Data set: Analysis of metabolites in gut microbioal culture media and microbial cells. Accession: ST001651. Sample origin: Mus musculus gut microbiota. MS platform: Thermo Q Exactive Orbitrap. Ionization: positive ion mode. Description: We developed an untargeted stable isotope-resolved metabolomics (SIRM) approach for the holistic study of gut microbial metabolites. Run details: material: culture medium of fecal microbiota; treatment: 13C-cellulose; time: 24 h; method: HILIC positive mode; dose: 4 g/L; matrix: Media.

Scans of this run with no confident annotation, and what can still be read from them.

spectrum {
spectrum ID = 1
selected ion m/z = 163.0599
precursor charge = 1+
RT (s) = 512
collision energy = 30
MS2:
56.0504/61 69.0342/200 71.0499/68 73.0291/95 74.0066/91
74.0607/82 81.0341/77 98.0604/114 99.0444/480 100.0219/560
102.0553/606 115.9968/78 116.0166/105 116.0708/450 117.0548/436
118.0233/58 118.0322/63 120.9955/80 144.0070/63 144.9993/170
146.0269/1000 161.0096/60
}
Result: Composition C6H11O5+; not identified further. Some main peaks are unassigned, so the spectrum may be mixed.

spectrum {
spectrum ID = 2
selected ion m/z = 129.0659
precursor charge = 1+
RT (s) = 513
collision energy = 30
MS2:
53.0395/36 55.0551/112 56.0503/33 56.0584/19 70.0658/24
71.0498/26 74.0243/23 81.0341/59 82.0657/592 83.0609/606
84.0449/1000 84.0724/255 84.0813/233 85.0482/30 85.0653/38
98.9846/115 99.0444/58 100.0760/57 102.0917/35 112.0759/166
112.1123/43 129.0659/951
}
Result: Composition C5H9N2O2+; not identified further. A better scan would help confirm this. Estimated probability 0.95.
Candidates for C5H10N2O3 [M+H-H2O]+, with the chance of each: 20% Glutamine, NC(=O)CCC(N)C(=O)O; 80% not listed
Peaks: 129.0659 = C5H9N2O2+ precursor; 84.0449 = C4H6NO+ loss of CH3NO; 83.0609 = C4H7N2+ loss of CH2O2; 55.0551 = C4H7+ loss of CH2N2O2

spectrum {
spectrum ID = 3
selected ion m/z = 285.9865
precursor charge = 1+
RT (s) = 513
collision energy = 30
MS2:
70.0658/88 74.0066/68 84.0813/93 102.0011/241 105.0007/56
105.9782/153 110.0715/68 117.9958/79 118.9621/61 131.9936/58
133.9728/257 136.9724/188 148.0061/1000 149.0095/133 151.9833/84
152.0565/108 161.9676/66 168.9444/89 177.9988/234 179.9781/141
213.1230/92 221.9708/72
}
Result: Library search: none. Formula candidates: C9H9N3O2PS2+ 0.11. Low-mass fragments fit 84.0813 C5H10N+, 70.0658 C4H8N+.

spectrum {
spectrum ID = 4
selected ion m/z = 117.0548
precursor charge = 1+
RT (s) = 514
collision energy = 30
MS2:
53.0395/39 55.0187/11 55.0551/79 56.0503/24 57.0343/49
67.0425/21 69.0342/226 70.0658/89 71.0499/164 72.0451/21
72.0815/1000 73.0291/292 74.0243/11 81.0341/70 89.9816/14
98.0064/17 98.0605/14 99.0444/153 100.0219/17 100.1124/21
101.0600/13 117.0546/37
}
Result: Composition C5H9O3+; not identified further. Some main peaks are unassigned, so the spectrum may be mixed.

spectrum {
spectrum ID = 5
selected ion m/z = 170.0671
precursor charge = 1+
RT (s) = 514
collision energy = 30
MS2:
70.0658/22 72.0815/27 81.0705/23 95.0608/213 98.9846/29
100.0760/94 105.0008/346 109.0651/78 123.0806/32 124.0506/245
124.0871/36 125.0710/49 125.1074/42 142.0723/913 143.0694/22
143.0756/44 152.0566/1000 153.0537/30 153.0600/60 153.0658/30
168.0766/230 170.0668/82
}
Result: Ion C5H8N5O2+, likely [M+H]+ of C5H7N5O2; structure open. Estimated probability 0.89.
Peaks: 170.0668 = C5H8N5O2+ precursor; 152.0566 = C5H6N5O+ loss of H2O

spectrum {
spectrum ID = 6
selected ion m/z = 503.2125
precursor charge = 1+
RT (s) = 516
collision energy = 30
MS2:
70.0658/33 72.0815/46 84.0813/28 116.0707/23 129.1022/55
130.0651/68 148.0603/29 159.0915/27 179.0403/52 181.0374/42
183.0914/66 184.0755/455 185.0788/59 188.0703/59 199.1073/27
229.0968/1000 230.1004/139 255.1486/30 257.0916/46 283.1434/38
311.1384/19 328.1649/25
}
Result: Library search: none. Formula: undetermined. Low-mass fragments fit 130.0651 C9H8N+, 129.1022 C6H13N2O+.

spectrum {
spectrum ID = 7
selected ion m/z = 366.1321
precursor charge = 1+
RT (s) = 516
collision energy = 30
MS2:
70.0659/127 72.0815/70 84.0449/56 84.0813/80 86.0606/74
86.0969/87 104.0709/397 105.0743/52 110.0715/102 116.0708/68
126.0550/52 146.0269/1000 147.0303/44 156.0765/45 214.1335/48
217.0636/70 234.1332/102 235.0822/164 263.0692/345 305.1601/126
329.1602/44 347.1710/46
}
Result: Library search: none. Formula: undetermined. Low-mass fragments fit 126.0550 C6H8NO2+, 116.0708 C5H10NO2+, 110.0715 C5H8N3+, 104.0709 C4H10NO2+, 86.0969 C5H12N+, 86.0606 C4H8NO+, 84.0813 C5H10N+, 84.0449 C4H6NO+, 72.0815 C4H10N+, 70.0659 C4H8N+.

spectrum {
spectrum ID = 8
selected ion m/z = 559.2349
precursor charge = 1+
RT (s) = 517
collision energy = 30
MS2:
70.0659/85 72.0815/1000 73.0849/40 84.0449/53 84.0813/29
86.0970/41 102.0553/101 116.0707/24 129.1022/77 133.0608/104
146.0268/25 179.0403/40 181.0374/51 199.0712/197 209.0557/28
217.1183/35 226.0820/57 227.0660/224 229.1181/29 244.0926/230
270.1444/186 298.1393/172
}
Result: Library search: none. Formula: undetermined. Low-mass fragments fit 129.1022 C6H13N2O+, 102.0553 C4H8NO2+, 84.0449 C4H6NO+, 72.0815 C4H10N+, 70.0659 C4H8N+.

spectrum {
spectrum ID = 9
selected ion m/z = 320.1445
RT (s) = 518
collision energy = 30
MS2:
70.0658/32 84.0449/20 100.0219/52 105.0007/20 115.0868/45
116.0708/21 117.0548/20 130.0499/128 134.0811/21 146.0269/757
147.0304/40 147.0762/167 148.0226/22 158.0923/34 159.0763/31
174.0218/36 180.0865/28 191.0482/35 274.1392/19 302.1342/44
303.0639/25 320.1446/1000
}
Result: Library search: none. Formula: undetermined. Low-mass fragments fit 147.0762 C5H11N2O3+, 130.0499 C5H8NO3+, 115.0868 C5H11N2O+.

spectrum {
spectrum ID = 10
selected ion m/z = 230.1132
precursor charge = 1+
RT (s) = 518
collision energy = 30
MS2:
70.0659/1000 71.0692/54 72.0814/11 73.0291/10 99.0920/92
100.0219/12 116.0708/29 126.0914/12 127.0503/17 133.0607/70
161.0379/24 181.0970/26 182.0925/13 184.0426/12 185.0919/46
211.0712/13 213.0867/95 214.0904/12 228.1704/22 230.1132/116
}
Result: Tentatively prolylasparagine, NC(=O)CC(NC(=O)C1CCCN1)C(=O)O or a related isomer (C9H15N3O4, [M+H]+). Class: Peptidomimetics. Estimated probability 0.67.
Candidates for C9H15N3O4 [M+H]+, with the chance of each: 67% prolylasparagine, NC(=O)CC(NC(=O)C1CCCN1)C(=O)O; 33% not listed
Peaks: 230.1132 = C9H16N3O4+ precursor; 213.0867 = C9H13N2O4+ loss of NH3; 185.0919 = C8H13N2O3+ loss of CH3NO; 133.0607 = C4H9N2O3+ loss of C5H7NO; 99.0920 = C5H11N2+; 70.0659 = C4H8N+

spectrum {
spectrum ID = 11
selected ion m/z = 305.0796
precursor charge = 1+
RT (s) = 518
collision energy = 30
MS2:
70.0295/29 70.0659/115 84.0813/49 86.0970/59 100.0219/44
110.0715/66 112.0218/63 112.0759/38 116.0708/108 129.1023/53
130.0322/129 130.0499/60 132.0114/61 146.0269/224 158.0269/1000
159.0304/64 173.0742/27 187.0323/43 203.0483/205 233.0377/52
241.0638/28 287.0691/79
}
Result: Ion C11H17N2O6S+, likely [M+H]+ of C11H16N2O6S; structure open. Class: Carboxylic acids and derivatives. Estimated probability 0.81.
Peaks: 287.0691 = C11H15N2O5S+ loss of H2O; 233.0377 = C11H9N2O2S+ loss of H8O4; 203.0483 = C7H11N2O3S+; 187.0323 = C10H7N2S+; 158.0269 = C6H8NO2S+; 146.0269 = C5H8NO2S+; 132.0114 = C4H6NO2S+; 130.0499 = C5H8NO3+; 130.0322 = C5H8NOS+; 129.1023 = C6H13N2O+; 116.0708 = C5H10NO2+; 112.0218 = C5H6NS+; 100.0219 = C4H6NS+; 86.0970 = C5H12N+; 84.0813 = C5H10N+; 70.0659 = C4H8N+

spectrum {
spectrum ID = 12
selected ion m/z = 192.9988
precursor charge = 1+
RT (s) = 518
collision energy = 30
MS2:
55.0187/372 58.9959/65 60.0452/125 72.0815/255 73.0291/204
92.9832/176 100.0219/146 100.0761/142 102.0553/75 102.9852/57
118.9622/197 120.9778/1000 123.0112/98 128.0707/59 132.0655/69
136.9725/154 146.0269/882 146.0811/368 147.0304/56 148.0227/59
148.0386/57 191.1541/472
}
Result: Ion formula probably C6H9O3S2+. Some main peaks are unassigned, so the spectrum may be mixed.

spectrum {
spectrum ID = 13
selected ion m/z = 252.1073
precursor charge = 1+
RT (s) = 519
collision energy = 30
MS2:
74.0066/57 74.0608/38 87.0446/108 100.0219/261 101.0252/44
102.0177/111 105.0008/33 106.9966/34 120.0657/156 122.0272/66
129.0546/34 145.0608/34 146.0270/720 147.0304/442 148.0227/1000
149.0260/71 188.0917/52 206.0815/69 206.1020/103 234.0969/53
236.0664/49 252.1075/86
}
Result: Ion C9H18NO7+, likely [M+H]+ of C9H17NO7; structure open. The spectrum may be mixed.

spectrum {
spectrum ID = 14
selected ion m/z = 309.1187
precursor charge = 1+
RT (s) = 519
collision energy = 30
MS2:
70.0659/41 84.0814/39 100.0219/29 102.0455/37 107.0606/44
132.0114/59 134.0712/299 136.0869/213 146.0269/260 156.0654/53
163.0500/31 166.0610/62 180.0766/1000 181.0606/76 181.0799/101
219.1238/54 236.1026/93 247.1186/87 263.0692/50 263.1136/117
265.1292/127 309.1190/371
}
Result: Ion formula probably C13H17N4O5+. Estimated probability 0.65.
Peaks: 309.1190 = C13H17N4O5+ precursor; 265.1292 = C12H17N4O3+ loss of CO2; 263.1136 = C12H15N4O3+ loss of CH2O2; 247.1186 = C12H15N4O2+ loss of CH2O3; 236.1026 = C11H14N3O3+ loss of C2H3NO2; 219.1238 = C11H15N4O+ loss of C2H2O4; 181.0606 = C8H9N2O3+; 180.0766 = C8H10N3O2+; 166.0610 = C7H8N3O2+; 156.0654 = C7H10NO3+; 136.0869 = C7H10N3+; 134.0712 = C7H8N3+; 107.0606 = C6H7N2+; 70.0659 = C4H8N+

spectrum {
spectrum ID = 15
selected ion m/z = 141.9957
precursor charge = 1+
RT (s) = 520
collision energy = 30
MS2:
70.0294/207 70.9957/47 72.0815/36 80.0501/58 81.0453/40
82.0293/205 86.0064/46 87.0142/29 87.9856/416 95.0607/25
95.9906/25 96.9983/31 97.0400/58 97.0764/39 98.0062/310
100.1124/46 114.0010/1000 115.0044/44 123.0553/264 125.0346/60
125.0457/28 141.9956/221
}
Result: Ion formula probably C5H4NO2S+. Estimated probability 0.67.
Peaks: 141.9956 = C5H4NO2S+ precursor; 114.0010 = C4H4NOS+ loss of CO; 98.0062 = C4H4NS+ loss of CO2; 87.9856 = C2H2NOS+ loss of C3H2O; 86.0064 = C3H4NS+ loss of C2O2; 82.0293 = C4H4NO+ loss of COS; 70.9957 = C3H3S+ loss of C2HNO2; 70.0294 = C3H4NO+ loss of C2OS

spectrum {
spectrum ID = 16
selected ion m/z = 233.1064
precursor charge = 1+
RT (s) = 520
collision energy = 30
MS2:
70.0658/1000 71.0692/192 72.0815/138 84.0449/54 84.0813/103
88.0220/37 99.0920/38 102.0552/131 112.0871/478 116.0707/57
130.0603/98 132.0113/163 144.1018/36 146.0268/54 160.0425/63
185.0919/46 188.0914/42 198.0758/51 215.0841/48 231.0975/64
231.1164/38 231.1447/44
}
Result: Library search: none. Formula: undetermined. Low-mass fragments fit 116.0707 C5H10NO2+, 112.0871 C5H10N3+, 102.0552 C4H8NO2+, 84.0813 C5H10N+, 84.0449 C4H6NO+, 72.0815 C4H10N+, 70.0658 C4H8N+.

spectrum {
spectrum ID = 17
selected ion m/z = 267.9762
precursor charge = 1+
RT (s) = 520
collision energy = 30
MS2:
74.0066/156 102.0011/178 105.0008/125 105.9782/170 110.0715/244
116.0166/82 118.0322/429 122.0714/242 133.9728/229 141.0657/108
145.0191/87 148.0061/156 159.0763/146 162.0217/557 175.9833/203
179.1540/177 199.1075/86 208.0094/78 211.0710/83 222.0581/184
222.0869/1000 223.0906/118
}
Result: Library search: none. Formula: undetermined. The spectrum may be mixed.

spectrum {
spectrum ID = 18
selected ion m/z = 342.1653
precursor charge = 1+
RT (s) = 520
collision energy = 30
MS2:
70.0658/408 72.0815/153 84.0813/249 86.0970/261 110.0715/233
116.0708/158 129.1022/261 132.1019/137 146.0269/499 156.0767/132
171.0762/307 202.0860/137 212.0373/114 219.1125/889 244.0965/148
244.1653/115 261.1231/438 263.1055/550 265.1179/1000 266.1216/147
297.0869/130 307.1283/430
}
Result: Ion formula probably C15H24N3O6+. This spectrum alone may not be enough to confirm it. Estimated probability 0.63.
Peaks: 307.1283 = C15H19N2O5+ loss of H2O + NH3; 265.1179 = C13H17N2O4+ loss of C2H7NO2; 261.1231 = C14H17N2O3+ loss of CH7NO3; 244.1653 = C11H22N3O3+ loss of C4H2O3; 244.0965 = C14H14NO3+ loss of CH10N2O3; 219.1125 = C12H15N2O2+; 202.0860 = C12H12NO2+; 171.0762 = C7H11N2O3+; 156.0767 = C6H10N3O2+; 132.1019 = C6H14NO2+; 129.1022 = C6H13N2O+; 116.0708 = C5H10NO2+; 110.0715 = C5H8N3+; 86.0970 = C5H12N+; 84.0813 = C5H10N+; 72.0815 = C4H10N+; 70.0658 = C4H8N+

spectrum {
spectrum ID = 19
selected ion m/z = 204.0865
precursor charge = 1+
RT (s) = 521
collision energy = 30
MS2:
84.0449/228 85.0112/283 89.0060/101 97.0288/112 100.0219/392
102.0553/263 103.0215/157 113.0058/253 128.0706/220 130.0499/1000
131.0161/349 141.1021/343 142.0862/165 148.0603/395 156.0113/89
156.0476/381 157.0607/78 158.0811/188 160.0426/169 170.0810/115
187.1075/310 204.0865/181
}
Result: Composition C8H14NO5+; not identified further.

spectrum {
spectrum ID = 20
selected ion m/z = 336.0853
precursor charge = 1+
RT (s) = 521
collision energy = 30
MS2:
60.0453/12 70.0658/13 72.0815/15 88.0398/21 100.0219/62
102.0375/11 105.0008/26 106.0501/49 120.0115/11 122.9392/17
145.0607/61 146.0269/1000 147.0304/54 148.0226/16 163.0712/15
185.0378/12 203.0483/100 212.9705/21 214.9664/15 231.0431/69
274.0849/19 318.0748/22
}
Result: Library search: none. Formula candidates: C11H18N3O7S+ 0.78. Top candidate: [M+H]+ of C11H17N3O7S. Under C11H18N3O7S+: fragment formulas: 231.0431 C8H11N2O4S+, 203.0483 C7H11N2O3S+, 146.0269 C5H8NO2S+, 145.0607 C5H9N2O3+, 106.0501 C3H8NO3+, 100.0219 C4H6NS+.

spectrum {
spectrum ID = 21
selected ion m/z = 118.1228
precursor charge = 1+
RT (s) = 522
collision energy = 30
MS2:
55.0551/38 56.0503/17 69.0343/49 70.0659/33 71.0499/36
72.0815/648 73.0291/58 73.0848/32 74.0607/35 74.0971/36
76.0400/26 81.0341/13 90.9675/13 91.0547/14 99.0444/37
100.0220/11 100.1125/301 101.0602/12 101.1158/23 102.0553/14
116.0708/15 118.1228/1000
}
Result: Ion formula probably C6H16NO+. This spectrum alone may not be enough to confirm it. Estimated probability 0.82.
Candidates for C6H15NO [M+H]+, with the chance of each: 44% N,N-Diethylethanolamine, CCN(CC)CCO; 56% not listed
Peaks: 118.1228 = C6H16NO+ precursor; 100.1125 = C6H14N+ loss of H2O; 74.0971 = C4H12N+ loss of C2H4O; 74.0607 = C3H8NO+ loss of C3H8; 72.0815 = C4H10N+ loss of C2H6O; 70.0659 = C4H8N+ loss of C2H8O; 55.0551 = C4H7+ loss of C2H9NO

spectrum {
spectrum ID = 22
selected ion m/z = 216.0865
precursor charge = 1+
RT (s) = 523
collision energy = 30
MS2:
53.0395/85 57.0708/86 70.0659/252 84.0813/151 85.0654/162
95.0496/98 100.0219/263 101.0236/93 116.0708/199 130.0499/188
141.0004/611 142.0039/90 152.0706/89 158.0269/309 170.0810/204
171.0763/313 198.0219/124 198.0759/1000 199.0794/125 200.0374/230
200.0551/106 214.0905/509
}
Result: [M+H]+ of C9H13NO5; best candidate, uncertain: Succinyl-L-proline, O=C(O)CCC(=O)N1CCCC1C(=O)O. Some main peaks are unassigned, so the spectrum may be mixed.
